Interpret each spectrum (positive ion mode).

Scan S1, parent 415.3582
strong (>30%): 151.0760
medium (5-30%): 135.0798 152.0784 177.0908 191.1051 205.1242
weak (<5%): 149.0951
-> Formula candidates: C28H47O2+ (score 0.71, explains 46%). Under C28H47O2+: fragments: 177.0908 C11H13O2+, 151.0760 C9H11O2+, 135.0798 C9H11O+. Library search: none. Retention 10.3 min.

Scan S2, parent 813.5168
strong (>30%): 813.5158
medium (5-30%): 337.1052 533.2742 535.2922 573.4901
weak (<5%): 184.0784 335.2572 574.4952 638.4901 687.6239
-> No confident formula. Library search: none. Retention 10.4 min.

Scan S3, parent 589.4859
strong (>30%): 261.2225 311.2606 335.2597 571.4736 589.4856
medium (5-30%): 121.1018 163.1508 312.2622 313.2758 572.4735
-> Composition C37H65O5+; not identified further. Class: Glycerolipids. This scan alone may not settle the call. Estimated probability 0.94. Retention 10.4 min.
Fragment ions: 589.4856: precursor | 571.4736: C37H63O4+ loss of H2O | 335.2597: C21H35O3+ | 313.2758: C19H37O3+ | 261.2225: C18H29O+ | 121.1018: C9H13+

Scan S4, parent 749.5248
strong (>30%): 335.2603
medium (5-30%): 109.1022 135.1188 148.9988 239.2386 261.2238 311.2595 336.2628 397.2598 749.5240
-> Small ions: 109.1022 C8H13+. No confident formula. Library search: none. Retention 10.5 min.

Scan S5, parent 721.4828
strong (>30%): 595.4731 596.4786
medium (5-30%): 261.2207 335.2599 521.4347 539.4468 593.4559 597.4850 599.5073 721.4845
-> [M+H]+ of C41H69O8P; a weak lead is CCC=CCC=CCC=CCC=CCCCCC(=O)OC(COC(=O)CCCCCCCC=CCC=CCCCCC)COP(=O)(O)OCC or something close to it. Class: Glycerophospholipids. Estimated probability 0.52. Retention 10.5 min.
Fragment ions: 721.4845: precursor | 599.5073: C39H67O4+ | 597.4850: C39H65O4+ | 335.2599: C21H35O3+ | 261.2207: C18H29O+
Chance of each structure for C41H69O8P [M+H]+: 52% CCC=CCC=CCC=CCC=CCCCCC(=O)OC(COC(=O)CCCCCCCC=CCC=CCCCCC)COP(=O)(O)OCC | 4% CCC=CCC=CCC=CCCCCCCCCCC(=O)OC(COC(=O)CCCCCC=CCC=CCC=CCC)COP(=O)(O)OCC | 44% not listed

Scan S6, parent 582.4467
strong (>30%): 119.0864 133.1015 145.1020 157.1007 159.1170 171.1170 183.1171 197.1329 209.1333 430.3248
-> Small ions: 171.1170 C13H15+, 159.1170 C12H15+, 157.1007 C12H13+, 145.1020 C11H13+, 133.1015 C10H13+, 119.0864 C9H11+. No confident formula. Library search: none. Retention 10.5 min.

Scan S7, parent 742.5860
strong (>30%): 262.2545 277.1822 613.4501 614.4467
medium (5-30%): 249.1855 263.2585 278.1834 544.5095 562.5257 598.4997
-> A weak lead: HexCer 36:2;O3, C42H79NO9, [M+H]+. Estimated probability 0.68. Retention 10.6 min.
Fragment ions: 598.4997: C39H66O4+• | 544.5095: C36H66NO2+ | 277.1822: C20H23N+• | 262.2545: C18H32N+ | 249.1855: C16H25O2+

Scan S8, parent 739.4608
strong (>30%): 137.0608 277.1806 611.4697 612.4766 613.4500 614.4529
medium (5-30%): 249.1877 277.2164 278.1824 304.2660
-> Small ions: 137.0608 C8H9O2+. No confident formula. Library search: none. Retention 10.7 min.

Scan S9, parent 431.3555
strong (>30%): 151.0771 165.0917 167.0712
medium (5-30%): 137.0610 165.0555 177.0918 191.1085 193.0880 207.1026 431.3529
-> Small ions: 167.0712 C9H11O3+. No confident formula. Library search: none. Retention 10.7 min.

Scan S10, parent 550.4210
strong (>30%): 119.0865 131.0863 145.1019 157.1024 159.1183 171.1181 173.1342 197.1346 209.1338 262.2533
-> Small ions: 171.1181 C13H15+, 145.1019 C11H13+, 131.0863 C10H11+, 119.0865 C9H11+. No confident formula. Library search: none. Retention 10.8 min.

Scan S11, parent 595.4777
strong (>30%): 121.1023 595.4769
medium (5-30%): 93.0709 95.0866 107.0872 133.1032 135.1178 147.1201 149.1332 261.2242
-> Small ions: 149.1332 C11H17+, 135.1178 C10H15+, 121.1023 C9H13+, 95.0866 C7H11+, 93.0709 C7H9+. No confident formula. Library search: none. Retention 10.9 min.

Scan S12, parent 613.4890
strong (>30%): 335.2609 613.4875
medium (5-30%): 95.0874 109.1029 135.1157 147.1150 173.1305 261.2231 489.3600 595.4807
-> Mass differences fit H2O to 595.4807. No confident formula. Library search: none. Retention 10.9 min.

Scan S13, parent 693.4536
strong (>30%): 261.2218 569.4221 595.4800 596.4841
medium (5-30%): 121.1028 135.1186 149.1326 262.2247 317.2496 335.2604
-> Composition C39H66O8P+; not identified further. Estimated probability 0.97. Retention 11.0 min.
Fragment ions: 569.4221: C36H57O5+ | 335.2604: C21H35O3+ | 317.2496: C21H33O2+ | 261.2218: C18H29O+ | 149.1326: C11H17+

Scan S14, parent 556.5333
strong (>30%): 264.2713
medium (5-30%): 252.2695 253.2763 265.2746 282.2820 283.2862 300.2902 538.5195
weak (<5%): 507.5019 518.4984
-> Best ion formula, uncertain: C34H70NO4+. This scan alone may not settle the call. Some main peaks are unassigned, so the spectrum may be mixed. Retention 11.0 min.

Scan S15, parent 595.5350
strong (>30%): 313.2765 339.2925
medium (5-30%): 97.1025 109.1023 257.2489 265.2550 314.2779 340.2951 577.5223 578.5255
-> No confident formula. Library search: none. Retention 11.0 min.

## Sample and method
Source given for the study: food metagenome
MS platform: maXis
Preparation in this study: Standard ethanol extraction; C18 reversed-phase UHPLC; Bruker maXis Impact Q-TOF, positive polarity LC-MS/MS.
Sample: extract: ethanol; method: C18 RP-UHPLC, positive mode LC-MS/MS, Bruker maXis Impact; material: zucchini
Data set: GFOP - Food - Plate2 fruit vegetable
MassIVE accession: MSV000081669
